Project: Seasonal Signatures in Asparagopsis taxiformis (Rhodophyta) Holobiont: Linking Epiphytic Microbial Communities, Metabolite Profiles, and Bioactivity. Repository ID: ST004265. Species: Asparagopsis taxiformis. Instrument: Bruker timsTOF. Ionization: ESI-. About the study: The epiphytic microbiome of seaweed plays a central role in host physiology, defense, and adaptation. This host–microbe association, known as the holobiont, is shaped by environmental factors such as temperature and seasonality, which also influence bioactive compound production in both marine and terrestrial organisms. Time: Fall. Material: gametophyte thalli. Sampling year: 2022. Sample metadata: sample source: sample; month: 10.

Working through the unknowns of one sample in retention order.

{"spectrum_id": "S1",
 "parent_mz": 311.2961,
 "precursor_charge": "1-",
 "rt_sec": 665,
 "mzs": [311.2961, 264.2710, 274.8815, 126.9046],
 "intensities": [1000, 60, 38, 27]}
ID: C20H39O2-; most likely C20H40O2 as [M-H]-. No structure assigned.

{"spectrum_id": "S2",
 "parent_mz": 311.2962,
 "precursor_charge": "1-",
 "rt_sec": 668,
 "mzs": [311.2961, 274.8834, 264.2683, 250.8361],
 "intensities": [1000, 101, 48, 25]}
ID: Tentative composition C20H39O2-.

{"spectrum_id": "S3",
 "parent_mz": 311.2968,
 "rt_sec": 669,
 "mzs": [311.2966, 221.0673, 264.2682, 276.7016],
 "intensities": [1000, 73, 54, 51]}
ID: The ion is C20H39O2-. A better scan would help confirm this.
